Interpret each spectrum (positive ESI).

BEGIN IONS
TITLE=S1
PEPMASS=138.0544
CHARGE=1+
65.039 100 C5H5+ (C2H3NO2 lost)
53.038 90 C4H5+ (C3H3NO2 lost)
55.933 85
51.022 37 C4H3+ (C3H5NO2 lost)
66.045 29
78.033 27 C5H4N+ (C2H4O2 lost)
79.041 27
92.048 27 C6H6N+ (CH2O2 lost)
51.939 25
54.032 21 C3H4N+ (C4H4O2 lost)
52.030 16
67.054 16 C5H7+ (C2HNO2 lost)
95.065 13
91.041 11
52.017 11 C3H2N+ (C4H6O2 lost)
60.987 11
94.063 10 C6H8N+ (CO2 lost)
81.940 10
80.051 7
93.058 5
END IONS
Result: Tentative composition C7H8NO2+. Likely class: Pyridines and derivatives. Retention time: 0.1 min.

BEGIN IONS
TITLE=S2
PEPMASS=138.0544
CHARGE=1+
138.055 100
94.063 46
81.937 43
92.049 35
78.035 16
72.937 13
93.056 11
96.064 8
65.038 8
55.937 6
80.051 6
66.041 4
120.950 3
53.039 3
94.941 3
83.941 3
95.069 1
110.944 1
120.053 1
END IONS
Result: Ion formula C7H8NO2+; adduct and structure open. Retention time: 0.1 min.

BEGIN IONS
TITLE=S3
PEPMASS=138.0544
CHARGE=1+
55.934 100
65.039 85 C5H5+ (C2H3NO2 lost)
52.030 44
93.058 43
78.034 38 C5H4N+ (C2H4O2 lost)
81.935 38
79.044 31
53.038 30 C4H5+ (C3H3NO2 lost)
94.066 29 C6H8N+ (CO2 lost)
51.023 29 C4H3+ (C3H5NO2 lost)
80.048 21 C5H6N+ (C2H2O2 lost)
57.933 17
60.986 15
66.047 15
54.041 14
91.040 14
66.033 12 C4H4N+ (C3H4O2 lost)
76.015 9
92.047 8
77.036 8
67.055 6 C5H7+ (C2HNO2 lost)
138.053 4 C7H8NO2+ precursor
120.950 3
END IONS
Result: Ion formula C7H8NO2+; adduct and structure open. Retention time: 0.1 min.

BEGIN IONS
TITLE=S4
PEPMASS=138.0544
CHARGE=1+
138.055 100 C7H8NO2+ precursor
81.937 48
94.066 41 C6H8N+ (CO2 lost)
92.048 35 C6H6N+ (CH2O2 lost)
78.035 29 C5H4N+ (C2H4O2 lost)
65.037 15 C5H5+ (C2H3NO2 lost)
55.936 14
53.037 10 C4H5+ (C3H3NO2 lost)
67.052 9
136.038 8
93.057 8
84.082 7
78.966 7
77.039 6 C6H5+ (CH3NO2 lost)
122.948 5
121.046 5
92.963 4
93.937 4
96.944 4
95.068 3
79.041 2
80.048 2
96.079 2
END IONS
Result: Ion formula C7H8NO2+; adduct and structure open. Likely class: Pyridines and derivatives. Retention time: 0.1 min.

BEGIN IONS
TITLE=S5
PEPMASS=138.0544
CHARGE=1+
55.933 100
65.038 54 C5H5+ (C2H3NO2 lost)
51.022 41 C4H3+ (C3H5NO2 lost)
79.039 39
78.035 36 C5H4N+ (C2H4O2 lost)
52.031 34
66.033 24 C4H4N+ (C3H4O2 lost)
80.052 24
93.057 22
92.050 19 C6H6N+ (CH2O2 lost)
81.935 16
53.038 16 C4H5+ (C3H3NO2 lost)
56.964 13
68.049 13 C4H6N+ (C3H2O2 lost)
52.947 12
77.027 10
60.985 8
94.067 7
53.025 6
67.051 3
58.030 2
END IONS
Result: Ion formula C7H8NO2+; adduct and structure open. Retention time: 0.2 min.

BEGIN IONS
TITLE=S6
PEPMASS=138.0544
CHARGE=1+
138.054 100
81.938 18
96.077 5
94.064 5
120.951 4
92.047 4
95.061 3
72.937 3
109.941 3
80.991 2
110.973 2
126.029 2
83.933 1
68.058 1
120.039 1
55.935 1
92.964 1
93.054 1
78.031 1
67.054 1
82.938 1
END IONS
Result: Ion formula C7H8NO2+; adduct and structure open. A better scan would help confirm this. Retention time: 0.3 min.

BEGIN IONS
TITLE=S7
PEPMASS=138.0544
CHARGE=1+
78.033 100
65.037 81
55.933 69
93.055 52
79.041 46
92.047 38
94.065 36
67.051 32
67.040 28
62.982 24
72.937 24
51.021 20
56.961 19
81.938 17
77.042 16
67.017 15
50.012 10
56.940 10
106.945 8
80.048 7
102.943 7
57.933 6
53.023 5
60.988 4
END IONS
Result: Ion formula C7H8NO2+; adduct and structure open. A better scan would help confirm this. Retention time: 0.3 min.

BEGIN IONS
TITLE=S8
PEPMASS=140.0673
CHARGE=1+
109.049 100
80.048 96
58.064 88 C3H8N+ (C2H3NaO2 lost)
51.021 64
55.934 57
53.036 49
65.037 35
56.966 18
55.021 14
81.051 10
123.063 10
56.945 10
108.043 5 C4H7NNaO+ (CH4O lost)
54.032 2
END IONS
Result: C5H11NNaO2+; most likely C5H11NO2 as [M+Na]+. No structure assigned. Another ion of the same compound would help confirm this. Retention time: 0.3 min.

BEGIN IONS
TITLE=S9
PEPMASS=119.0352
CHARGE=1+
65.013 100 C3HN2+ (C2H2N2 lost)
55.019 18
66.020 15
67.028 14
77.037 11
53.013 10 C2HN2+ (C3H2N2 lost)
53.001 9
77.012 9 C4HN2+ (CH2N2 lost)
51.024 8
93.025 8
51.011 7
50.013 6
65.043 6
67.037 5
54.035 5
92.053 4
91.054 4
92.030 4
53.036 4
80.046 3
END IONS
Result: C5H3N4+; most likely C5H2N4 as [M+H]+. No structure assigned. A better scan would help confirm this. Retention time: 0.4 min.
Ranked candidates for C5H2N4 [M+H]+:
11% 1H-imidazole-4,5-dicarbonitrile, N#Cc1nc[nH]c1C#N
89% none of these

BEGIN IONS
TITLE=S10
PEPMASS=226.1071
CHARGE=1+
226.108 100 C11H16NO4+ precursor
110.061 17 C6H8NO+ (C5H8O3 lost)
71.057 6
196.093 6
194.076 3
154.082 2
198.997 1
208.090 1
167.116 1
END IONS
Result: C11H16NO4+; most likely C11H15NO4 as [M+H]+. No structure assigned. A better scan would help confirm this. Retention time: 0.4 min.

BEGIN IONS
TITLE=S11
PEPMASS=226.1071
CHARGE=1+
110.060 100 C6H8NO+ (C5H8O3 lost)
226.105 40 C11H16NO4+ precursor
71.048 22 C4H7O+ (C7H9NO3 lost)
69.032 13 C4H5O+ (C7H11NO3 lost)
118.067 10
137.064 10
53.041 8
165.053 7 C9H9O3+ (C2H7NO lost)
208.096 7 C11H14NO3+ (H2O lost)
147.105 6
97.029 5 C5H5O2+ (C6H11NO2 lost)
57.034 5 C3H5O+ (C8H11NO3 lost)
210.086 5
139.082 5
55.016 4
122.055 3
111.065 3
123.981 3
113.001 3
59.046 3
73.026 2
END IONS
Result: C11H16NO4+; most likely C11H15NO4 as [M+H]+. No structure assigned. Retention time: 0.4 min.

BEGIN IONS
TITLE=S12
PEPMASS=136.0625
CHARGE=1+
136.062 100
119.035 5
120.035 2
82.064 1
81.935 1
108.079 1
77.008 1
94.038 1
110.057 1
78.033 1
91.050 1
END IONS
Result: Ion formula C5H6N5+; adduct and structure open. A better scan would help confirm this. Retention time: 0.4 min.

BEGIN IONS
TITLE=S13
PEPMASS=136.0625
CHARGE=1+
119.033 100
65.013 85 C3HN2+ (C2H5N3 lost)
55.029 61 C2H3N2+ (C3H3N3 lost)
92.023 58 C4H2N3+ (CH4N2 lost)
67.029 30 C3H3N2+ (C2H3N3 lost)
65.036 22
94.064 16
77.013 15 C4HN2+ (CH5N3 lost)
81.051 13
119.053 13
66.018 13
78.031 12
122.063 12
55.016 11
123.065 10
80.050 10
89.033 10
56.009 9
66.039 9
81.006 8
120.034 8
53.037 7
81.034 5
79.040 4
63.022 4
95.063 4
110.052 4
136.061 4 C5H6N5+ precursor
92.049 4
51.010 3
106.067 3
67.052 3
82.042 3
56.032 2
69.044 2
94.026 2
END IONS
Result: Ion formula C5H6N5+; adduct and structure open. Retention time: 0.4 min.

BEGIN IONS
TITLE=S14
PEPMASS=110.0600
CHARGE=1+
67.040 100
80.047 28
82.060 25
66.034 23 C4H4N+ (C2H4O lost)
53.038 19 C4H5+ (C2H3NO lost)
53.017 17
65.037 12 C5H5+ (CH3NO lost)
81.055 11
68.025 8
94.025 8
53.994 7
55.028 7
51.022 5 C4H3+ (C2H5NO lost)
END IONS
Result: C6H8NO+; most likely C6H7NO as [M+H]+. No structure assigned. Likely class: Pyridines and derivatives. A better scan would help confirm this. Retention time: 0.4 min.
Ranked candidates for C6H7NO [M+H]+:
32% 6-Methyl-3-hydroxypyridine, Cc1ccc(O)cn1
68% none of these

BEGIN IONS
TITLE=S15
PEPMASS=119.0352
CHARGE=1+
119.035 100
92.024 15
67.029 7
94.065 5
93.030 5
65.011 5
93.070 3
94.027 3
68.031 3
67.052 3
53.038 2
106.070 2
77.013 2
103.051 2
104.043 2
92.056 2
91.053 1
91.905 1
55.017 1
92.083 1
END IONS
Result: C5H3N4+; most likely C5H2N4 as [M+H]+. No structure assigned. Retention time: 0.4 min.

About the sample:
Sample origin: Antarctic bacteria
MS platform: Agilent QTOF
Study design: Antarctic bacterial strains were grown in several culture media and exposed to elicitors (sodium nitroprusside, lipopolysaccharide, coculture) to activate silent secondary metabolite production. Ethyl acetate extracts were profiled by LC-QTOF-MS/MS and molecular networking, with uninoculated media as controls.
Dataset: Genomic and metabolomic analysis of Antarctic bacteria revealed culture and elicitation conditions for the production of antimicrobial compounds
Tags: Metabolome, Antarctic, Bacteria
